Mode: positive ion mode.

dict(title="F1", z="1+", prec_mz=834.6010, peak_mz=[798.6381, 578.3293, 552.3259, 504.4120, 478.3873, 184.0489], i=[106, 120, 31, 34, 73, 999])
Best ion formula, uncertain: C48H85NO8P+. Confidence 0.63. RT 20.2 min.

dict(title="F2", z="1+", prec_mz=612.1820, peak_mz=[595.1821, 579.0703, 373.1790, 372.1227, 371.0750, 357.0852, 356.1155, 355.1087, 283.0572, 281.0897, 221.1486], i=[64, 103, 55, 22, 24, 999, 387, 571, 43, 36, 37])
Likely siloxane background ion. A better scan would help confirm this. Confidence 0.93. RT 20.4 min.

dict(title="F3", z="1+", prec_mz=832.5831, peak_mz=[832.5842, 773.5107, 649.5171, 627.5363, 489.2387, 469.2700, 341.3053, 146.9820], i=[29, 128, 999, 159, 51, 20, 93, 447], assignment=["C46H84NNaO8P+ (precursor)", "C43H75NaO8P+", "", "C41H71O4+", "C25H39NaO6P+", "", "C21H41O3+", "C2H5NaO4P+"])
A weak lead: PC 38:4, C46H84NO8P, [M+Na]+. Confidence 0.50. RT 20.5 min.

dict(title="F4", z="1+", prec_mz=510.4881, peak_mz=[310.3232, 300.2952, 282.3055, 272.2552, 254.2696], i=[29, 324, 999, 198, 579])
Best ion formula, uncertain: C32H64NO3+. Some main peaks are unassigned, so the spectrum may be mixed. RT 20.6 min.

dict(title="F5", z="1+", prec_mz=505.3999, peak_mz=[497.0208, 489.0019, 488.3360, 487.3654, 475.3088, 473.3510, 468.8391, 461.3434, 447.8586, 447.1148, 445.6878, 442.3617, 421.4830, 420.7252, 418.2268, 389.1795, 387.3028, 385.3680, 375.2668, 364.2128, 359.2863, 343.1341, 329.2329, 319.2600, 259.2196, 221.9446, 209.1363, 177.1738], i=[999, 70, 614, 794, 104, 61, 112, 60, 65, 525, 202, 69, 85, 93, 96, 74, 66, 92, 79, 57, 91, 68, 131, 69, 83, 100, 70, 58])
Best ion formula, uncertain: C30H53N2O4+. A better scan would help confirm this. RT 20.7 min.

dict(title="F6", prec_mz=808.5833, peak_mz=[808.5849, 750.5153, 749.5115, 626.5217, 625.5186, 604.5397, 603.5370, 465.2390, 184.0739, 146.9822], i=[271, 97, 515, 178, 999, 56, 330, 39, 188, 666], assignment=["C44H84NNaO8P+ (precursor)", "", "C41H75NaO8P+", "", "", "", "C39H71O4+", "", "", "C2H5NaO4P+"])
Composition C44H84NNaO8P+; not identified further. Class: Glycerophospholipids. Confidence 0.95. RT 20.7 min.

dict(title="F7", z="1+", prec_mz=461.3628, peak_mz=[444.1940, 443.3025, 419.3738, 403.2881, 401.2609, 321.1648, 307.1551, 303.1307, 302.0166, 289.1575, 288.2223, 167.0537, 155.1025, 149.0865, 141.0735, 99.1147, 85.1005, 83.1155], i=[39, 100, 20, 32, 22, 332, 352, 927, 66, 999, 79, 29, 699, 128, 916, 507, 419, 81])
Composition C29H49O4+; not identified further. A better scan would help confirm this. Some main peaks are unassigned, so the spectrum may be mixed. RT 20.9 min.

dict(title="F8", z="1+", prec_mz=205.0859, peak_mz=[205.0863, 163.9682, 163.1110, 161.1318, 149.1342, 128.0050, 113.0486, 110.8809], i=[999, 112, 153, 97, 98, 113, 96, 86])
Best ion formula, uncertain: C12H13O3+. A better scan would help confirm this. RT 20.9 min.

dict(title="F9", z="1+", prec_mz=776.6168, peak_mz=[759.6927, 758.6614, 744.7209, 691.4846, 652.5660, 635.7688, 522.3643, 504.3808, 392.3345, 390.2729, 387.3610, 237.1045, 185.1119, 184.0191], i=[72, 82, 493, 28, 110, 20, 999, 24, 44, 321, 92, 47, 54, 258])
Best ion formula, uncertain: C43H87NO8P+. RT 20.9 min.

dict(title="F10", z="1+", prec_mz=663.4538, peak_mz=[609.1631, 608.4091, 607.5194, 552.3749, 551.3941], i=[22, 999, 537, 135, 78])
Best ion formula, uncertain: C42H64O4P+. A better scan would help confirm this. RT 21.0 min.

dict(title="F11", z="1+", prec_mz=607.3915, peak_mz=[607.3929, 551.3297, 495.2672, 439.2044, 383.1419], i=[21, 257, 999, 245, 25], assignment=["C38H56O4P+ (precursor)", "C34H48O4P+", "C30H40O4P+", "C26H32O4P+", ""])
Likely formula C38H55O4P ([M+H]+, ion C38H56O4P+). Class: Organic phosphoric acids and derivatives. Confidence 0.88. RT 21.0 min.
Ranked candidates for C38H55O4P [M+H]+: 0.16 CC(C)(C)c1ccc(OP(=O)(Oc2ccc(C(C)(C)C)cc2C(C)(C)C)Oc2ccc(C(C)(C)C)cc2C(C)(C)C)cc1 (in silico); 0.04 (2-tert-butylphenyl) bis(2,4-ditert-butylphenyl) phosphate, CC(C)(C)c1ccc(OP(=O)(Oc2ccccc2C(C)(C)C)Oc2ccc(C(C)(C)C)cc2C(C)(C)C)c(C(C)(C)C)c1; 0.80 something else

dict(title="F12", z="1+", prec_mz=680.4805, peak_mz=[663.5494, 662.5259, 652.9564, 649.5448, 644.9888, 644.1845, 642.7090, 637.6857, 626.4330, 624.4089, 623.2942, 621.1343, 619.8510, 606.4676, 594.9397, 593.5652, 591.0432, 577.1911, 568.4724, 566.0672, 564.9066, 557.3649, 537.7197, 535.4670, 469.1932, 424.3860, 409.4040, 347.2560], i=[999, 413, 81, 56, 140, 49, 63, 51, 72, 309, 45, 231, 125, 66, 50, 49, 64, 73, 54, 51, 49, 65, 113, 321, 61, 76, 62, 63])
Best ion formula, uncertain: C42H67NO4P+. Another ion of the same compound would help confirm this. Some main peaks are unassigned, so the spectrum may be mixed. RT 21.0 min.

dict(title="F13", z="1+", prec_mz=551.3287, peak_mz=[551.3284, 495.2668, 439.2042, 383.1416], i=[53, 999, 524, 112], assignment=["C34H48O4P+ (precursor)", "C30H40O4P+", "C26H32O4P+", "C22H24O4P+"])
Likely formula C34H47O4P ([M+H]+, ion C34H48O4P+). Confidence 0.75. RT 21.1 min.
Ranked candidates for C34H47O4P [M+H]+: 0.28 bis(2,4-ditert-butylphenyl) phenyl phosphate, CC(C)(C)c1ccc(OP(=O)(Oc2ccccc2)Oc2ccc(C(C)(C)C)cc2C(C)(C)C)c(C(C)(C)C)c1; 0.03 CC(C)(C)c1ccc(OP(=O)(Oc2ccc(C(C)(C)C)cc2)Oc2ccc(C(C)(C)C)cc2C(C)(C)C)cc1 (in silico); 0.69 something else

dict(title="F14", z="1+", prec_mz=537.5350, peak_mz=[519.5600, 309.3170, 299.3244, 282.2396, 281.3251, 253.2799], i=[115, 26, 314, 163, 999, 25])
Best ion formula, uncertain: C34H69N2O2+. A better scan would help confirm this. Some main peaks are unassigned, so the spectrum may be mixed. RT 21.3 min.

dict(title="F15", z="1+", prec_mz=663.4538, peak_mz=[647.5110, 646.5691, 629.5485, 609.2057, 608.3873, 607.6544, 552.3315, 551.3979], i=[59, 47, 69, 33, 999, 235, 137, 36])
Composition C42H64O4P+; not identified further. A better scan would help confirm this. Some main peaks are unassigned, so the spectrum may be mixed. RT 21.5 min.

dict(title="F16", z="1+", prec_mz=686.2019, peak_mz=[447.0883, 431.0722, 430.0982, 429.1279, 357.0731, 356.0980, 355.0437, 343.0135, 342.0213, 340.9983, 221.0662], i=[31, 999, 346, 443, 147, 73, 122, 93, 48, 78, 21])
Likely siloxane background ion. A better scan would help confirm this. Confidence 0.93. RT 21.6 min.

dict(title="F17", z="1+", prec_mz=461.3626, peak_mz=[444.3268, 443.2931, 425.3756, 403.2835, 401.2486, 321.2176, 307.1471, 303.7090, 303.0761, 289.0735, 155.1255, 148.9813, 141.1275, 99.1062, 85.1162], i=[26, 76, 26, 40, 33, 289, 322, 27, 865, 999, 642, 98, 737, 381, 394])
Best ion formula, uncertain: C29H49O4+. Some main peaks are unassigned, so the spectrum may be mixed. RT 21.6 min.

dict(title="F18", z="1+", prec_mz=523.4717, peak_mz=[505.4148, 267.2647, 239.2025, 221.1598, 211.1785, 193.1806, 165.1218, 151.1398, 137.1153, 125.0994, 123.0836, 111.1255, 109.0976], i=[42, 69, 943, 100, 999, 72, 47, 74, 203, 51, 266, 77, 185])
Composition C33H63O4+; not identified further. A better scan would help confirm this. RT 21.8 min.

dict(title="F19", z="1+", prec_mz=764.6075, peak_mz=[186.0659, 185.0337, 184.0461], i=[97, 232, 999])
Best ion formula, uncertain: C42H85NO8P+. The selected precursor is its M+2 isotope peak. RT 21.8 min.

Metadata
Organism or sample type: Homo sapiens
MS platform: LTQ Velos ETD
Method: lipidomics LC-MS/MS positive mode
Clinical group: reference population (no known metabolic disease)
Material: cerebrospinal fluid
Study: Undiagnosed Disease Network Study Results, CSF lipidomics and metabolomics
